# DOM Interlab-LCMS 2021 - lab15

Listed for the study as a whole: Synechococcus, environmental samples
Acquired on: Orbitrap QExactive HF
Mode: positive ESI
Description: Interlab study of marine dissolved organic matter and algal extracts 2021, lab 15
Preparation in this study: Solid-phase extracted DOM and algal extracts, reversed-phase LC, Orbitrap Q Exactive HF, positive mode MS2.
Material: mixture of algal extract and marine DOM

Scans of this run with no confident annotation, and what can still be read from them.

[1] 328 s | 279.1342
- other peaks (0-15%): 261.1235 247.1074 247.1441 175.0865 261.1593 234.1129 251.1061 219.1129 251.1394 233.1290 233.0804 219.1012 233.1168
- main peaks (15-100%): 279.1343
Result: Tentative composition C14H19N2O4+. (p = 0.90).
Peak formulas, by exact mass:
- 175.0865 = C10H11N2O+
- 219.1012 = C13H15O3+
- 219.1129 = C12H15N2O2+
- 233.1290 = C13H17N2O2+
- 234.1129 = C13H16NO3+
- 247.1074 = C13H15N2O3+
- 251.1394 = C13H19N2O3+
- 261.1235 = C14H17N2O3+
- 279.1343 = precursor

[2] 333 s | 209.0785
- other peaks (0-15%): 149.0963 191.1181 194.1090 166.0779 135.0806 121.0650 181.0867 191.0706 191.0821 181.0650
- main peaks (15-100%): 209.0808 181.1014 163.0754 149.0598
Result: No confident match or formula.

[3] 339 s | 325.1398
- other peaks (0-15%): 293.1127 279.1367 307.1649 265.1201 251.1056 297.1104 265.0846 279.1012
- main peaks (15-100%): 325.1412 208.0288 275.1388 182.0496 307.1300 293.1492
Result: Reads as metal adduct ion. (p = 0.56)

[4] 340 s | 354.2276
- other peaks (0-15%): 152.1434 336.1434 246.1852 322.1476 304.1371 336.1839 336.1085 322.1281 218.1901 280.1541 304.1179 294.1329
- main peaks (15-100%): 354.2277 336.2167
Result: Ion formula C19H32NO5+; adduct and structure open.

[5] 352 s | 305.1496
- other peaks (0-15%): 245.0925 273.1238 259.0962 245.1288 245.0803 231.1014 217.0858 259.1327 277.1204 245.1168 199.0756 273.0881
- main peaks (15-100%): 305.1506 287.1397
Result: Tentative composition C16H21N2O4+. (p = 0.72).
Peak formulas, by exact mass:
- 199.0756 = C13H11O2+
- 217.0858 = C13H13O3+
- 231.1014 = C14H15O3+
- 245.0925 = C13H13N2O3+
- 245.1288 = C14H17N2O2+
- 259.0962 = C15H15O4+
- 273.1238 = C15H17N2O3+
- 287.1397 = C16H19N2O3+
- 305.1506 = precursor

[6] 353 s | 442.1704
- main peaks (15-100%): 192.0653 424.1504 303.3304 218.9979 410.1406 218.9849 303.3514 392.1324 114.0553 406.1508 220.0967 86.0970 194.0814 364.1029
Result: Losses from the precursor: 2 H2O to 406.1508. Low-mass fragments fit 114.0553 C5H8NO2+, 86.0970 C5H12N+. Often a marker: 86.0970 (leucine or isoleucine immonium); isomers are possible.

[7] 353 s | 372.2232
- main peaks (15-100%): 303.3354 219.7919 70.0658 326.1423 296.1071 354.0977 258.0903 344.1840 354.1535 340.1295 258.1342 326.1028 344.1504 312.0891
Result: Low-mass fragments fit 70.0658 C4H8N+. Often a marker: 70.0658 (proline immonium); isomers are possible.

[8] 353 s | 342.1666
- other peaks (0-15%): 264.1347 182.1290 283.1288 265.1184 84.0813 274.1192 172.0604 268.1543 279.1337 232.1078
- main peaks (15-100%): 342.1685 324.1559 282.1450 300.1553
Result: Tentative composition C15H24N3O6+. (p = 0.56).
Peak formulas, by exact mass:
- 84.0813 = C5H10N+
- 172.0604 = C7H10NO4+
- 182.1290 = C9H16N3O+
- 232.1078 = C12H14N3O2+
- 264.1347 = C13H18N3O3+
- 265.1184 = C13H17N2O4+
- 268.1543 = C14H22NO4+
- 274.1192 = C14H16N3O3+
- 279.1337 = C14H19N2O4+
- 282.1450 = C13H20N3O4+
- 283.1288 = C13H19N2O5+
- 300.1553 = C13H22N3O5+
- 324.1559 = C15H22N3O5+
- 342.1685 = precursor

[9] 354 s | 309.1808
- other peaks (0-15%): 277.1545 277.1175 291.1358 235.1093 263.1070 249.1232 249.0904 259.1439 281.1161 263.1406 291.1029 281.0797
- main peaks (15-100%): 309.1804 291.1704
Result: Tentative composition C16H25N2O4+. (p = 0.84).
Peak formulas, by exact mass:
- 249.1232 = C13H17N2O3+
- 259.1439 = C15H19N2O2+
- 263.1406 = C14H19N2O3+
- 277.1545 = C15H21N2O3+
- 291.1704 = C16H23N2O3+
- 309.1804 = precursor

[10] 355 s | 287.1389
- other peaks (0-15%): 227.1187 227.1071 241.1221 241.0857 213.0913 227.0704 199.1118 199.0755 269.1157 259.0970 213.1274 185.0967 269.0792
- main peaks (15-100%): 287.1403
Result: Tentative composition C16H19N2O3+. (p = 0.72).
Peak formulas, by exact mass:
- 185.0967 = C13H13O+
- 199.0755 = C13H11O2+
- 199.1118 = C14H15O+
- 213.0913 = C14H13O2+
- 213.1274 = C15H17O+
- 227.0704 = C14H11O3+
- 227.1071 = C15H15O2+
- 227.1187 = C14H15N2O+
- 241.0857 = C15H13O3+
- 287.1403 = precursor

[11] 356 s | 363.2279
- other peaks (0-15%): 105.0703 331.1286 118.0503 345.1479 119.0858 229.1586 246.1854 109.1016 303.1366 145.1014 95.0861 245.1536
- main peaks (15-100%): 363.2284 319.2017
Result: Tentative composition C20H31N2O4+. This ion alone may not settle the call. (p = 0.57).
Peak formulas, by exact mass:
- 95.0861 = C7H11+
- 105.0703 = C8H9+
- 109.1016 = C8H13+
- 118.0503 = C4H8NO3+
- 119.0858 = C9H11+
- 145.1014 = C11H13+
- 229.1586 = C16H21O+
- 245.1536 = C16H21O2+
- 246.1854 = C16H24NO+
- 319.2017 = C18H27N2O3+
- 363.2284 = precursor

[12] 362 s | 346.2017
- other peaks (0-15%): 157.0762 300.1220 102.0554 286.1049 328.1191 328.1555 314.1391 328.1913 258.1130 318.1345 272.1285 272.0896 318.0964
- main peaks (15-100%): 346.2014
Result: Losses from the precursor: H2O to 328.1913. Low-mass fragments fit 157.0762 C10H9N2+, 102.0554 C4H8NO2+.

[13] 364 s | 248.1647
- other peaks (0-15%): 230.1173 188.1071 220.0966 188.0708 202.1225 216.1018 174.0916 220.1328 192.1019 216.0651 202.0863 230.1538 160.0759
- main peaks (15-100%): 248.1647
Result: Tentative composition C15H22NO2+.

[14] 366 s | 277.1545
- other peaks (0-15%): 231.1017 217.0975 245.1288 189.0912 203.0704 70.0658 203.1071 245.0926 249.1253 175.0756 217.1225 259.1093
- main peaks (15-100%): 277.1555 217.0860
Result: Tentative composition C15H21N2O3+. This spectrum alone may not be enough to confirm it. (p = 0.78).
Peak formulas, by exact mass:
- 70.0658 = C4H8N+
- 175.0756 = C11H11O2+
- 189.0912 = C12H13O2+
- 203.0704 = C12H11O3+
- 203.1071 = C13H15O2+
- 217.0860 = C13H13O3+
- 217.0975 = C12H13N2O2+
- 217.1225 = C14H17O2+
- 231.1017 = C14H15O3+
- 245.1288 = C14H17N2O2+
- 277.1555 = precursor

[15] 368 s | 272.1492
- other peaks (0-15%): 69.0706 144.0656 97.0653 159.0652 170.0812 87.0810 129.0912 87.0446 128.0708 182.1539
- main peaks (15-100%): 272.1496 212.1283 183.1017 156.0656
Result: C13H22NO5+; most likely C13H21NO5 as [M+H]+. No structure assigned. Class: Carboxylic acids and derivatives. (p = 0.77).
Peak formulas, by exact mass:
- 69.0706 = C5H9+
- 97.0653 = C6H9O+
- 144.0656 = C6H10NO3+
- 156.0656 = C7H10NO3+
- 183.1017 = C10H15O3+
- 212.1283 = C11H18NO3+
- 272.1496 = precursor

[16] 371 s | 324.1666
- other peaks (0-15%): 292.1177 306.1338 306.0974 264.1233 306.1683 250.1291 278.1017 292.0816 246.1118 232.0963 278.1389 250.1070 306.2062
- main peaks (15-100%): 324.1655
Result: Reads as metal adduct ion. (p = 0.64)

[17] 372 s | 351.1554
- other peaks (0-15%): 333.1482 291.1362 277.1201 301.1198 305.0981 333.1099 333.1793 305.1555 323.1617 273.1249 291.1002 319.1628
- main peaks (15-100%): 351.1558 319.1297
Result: Losses from the precursor: CO to 323.1617, CH4O to 319.1297, C2H4O2 to 291.1362.

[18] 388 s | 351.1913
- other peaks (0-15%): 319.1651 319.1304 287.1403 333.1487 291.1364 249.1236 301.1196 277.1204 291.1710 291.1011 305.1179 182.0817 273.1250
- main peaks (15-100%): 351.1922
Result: C18H27N2O5+; most likely C18H26N2O5 as [M+H]+. No structure assigned.

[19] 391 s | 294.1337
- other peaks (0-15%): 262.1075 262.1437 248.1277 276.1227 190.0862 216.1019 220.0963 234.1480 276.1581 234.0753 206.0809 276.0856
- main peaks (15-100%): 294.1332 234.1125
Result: C15H20NO5+; most likely C15H19NO5 as [M+H]+. No structure assigned. (p = 0.73).
Peak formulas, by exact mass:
- 190.0862 = C11H12NO2+
- 206.0809 = C11H12NO3+
- 216.1019 = C13H14NO2+
- 234.1125 = C13H16NO3+
- 262.1075 = C14H16NO4+
- 294.1332 = precursor

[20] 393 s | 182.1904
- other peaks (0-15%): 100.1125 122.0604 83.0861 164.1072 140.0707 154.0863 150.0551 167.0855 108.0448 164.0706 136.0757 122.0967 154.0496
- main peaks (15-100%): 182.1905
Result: Ion formula C12H24N+; adduct and structure open.

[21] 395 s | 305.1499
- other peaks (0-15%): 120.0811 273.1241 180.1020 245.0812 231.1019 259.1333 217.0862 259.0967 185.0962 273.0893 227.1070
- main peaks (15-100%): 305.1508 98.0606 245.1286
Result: C16H21N2O4+; most likely C16H20N2O4 as [M+H]+. No structure assigned. Class: Carboxylic acids and derivatives. (p = 0.76).
Ranked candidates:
- CNC(CCC(=O)O)C(=O)NC(Cc1ccccc1)C(=O)OC as [M+H-H2O]+, p=0.08
- COC(=O)C(Cc1ccccc1)NC(=O)C1CCC(=O)N1C as [M+H]+ (in silico), p=0.03
- not listed, p=0.89
Peak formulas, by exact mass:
- 98.0606 = C5H8NO+
- 120.0811 = C8H10N+
- 245.1286 = C14H17N2O2+
- 273.1241 = C15H17N2O3+
- 305.1508 = precursor

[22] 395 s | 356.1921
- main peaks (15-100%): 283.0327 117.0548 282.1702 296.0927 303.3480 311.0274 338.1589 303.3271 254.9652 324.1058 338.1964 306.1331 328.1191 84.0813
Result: Low-mass fragments fit 117.0548 C5H9O3+, 84.0813 C5H10N+. Often a marker: 84.0813 (lysine or pipecolate immonium); isomers are possible.

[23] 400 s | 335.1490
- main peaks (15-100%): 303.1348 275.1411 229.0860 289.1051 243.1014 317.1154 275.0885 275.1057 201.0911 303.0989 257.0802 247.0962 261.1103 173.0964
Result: Tentative composition C18H23O6+.

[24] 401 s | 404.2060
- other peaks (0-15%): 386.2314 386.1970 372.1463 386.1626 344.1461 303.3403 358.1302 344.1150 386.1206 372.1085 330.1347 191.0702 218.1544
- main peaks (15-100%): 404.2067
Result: Losses from the precursor: H2O to 386.1970.

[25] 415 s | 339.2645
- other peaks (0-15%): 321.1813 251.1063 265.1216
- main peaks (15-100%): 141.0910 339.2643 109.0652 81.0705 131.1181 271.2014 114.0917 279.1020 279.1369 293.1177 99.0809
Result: Tentative composition C19H35N2O3+. (p = 0.57).
Peak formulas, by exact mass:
- 81.0705 = C6H9+
- 99.0809 = C6H11O+
- 109.0652 = C7H9O+
- 114.0917 = C6H12NO+
- 131.1181 = C6H15N2O+
- 141.0910 = C8H13O2+
- 271.2014 = C14H27N2O3+
- 339.2643 = precursor

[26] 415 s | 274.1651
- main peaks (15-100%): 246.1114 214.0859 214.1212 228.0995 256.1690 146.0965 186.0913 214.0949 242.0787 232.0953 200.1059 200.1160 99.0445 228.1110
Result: Low-mass fragments fit 99.0445 C5H7O2+.

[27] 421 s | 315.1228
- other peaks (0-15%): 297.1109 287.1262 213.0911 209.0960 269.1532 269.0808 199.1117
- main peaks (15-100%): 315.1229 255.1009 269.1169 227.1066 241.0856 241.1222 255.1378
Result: Ion formula C18H19O5+; adduct and structure open. (p = 0.99).
Peak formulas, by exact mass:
- 199.1117 = C14H15O+
- 209.0960 = C15H13O+
- 213.0911 = C14H13O2+
- 227.1066 = C15H15O2+
- 241.0856 = C15H13O3+
- 241.1222 = C16H17O2+
- 269.0808 = C16H13O4+
- 269.1169 = C17H17O3+
- 315.1229 = precursor

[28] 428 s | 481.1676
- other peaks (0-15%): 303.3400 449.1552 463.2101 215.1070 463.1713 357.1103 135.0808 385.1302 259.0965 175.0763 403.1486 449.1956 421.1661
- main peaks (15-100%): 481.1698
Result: Tentative composition C21H30NaO11+. This ion alone may not settle the call.

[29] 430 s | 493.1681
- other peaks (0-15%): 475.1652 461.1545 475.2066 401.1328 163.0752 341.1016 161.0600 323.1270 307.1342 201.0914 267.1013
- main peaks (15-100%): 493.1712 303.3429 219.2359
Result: No confident match or formula.
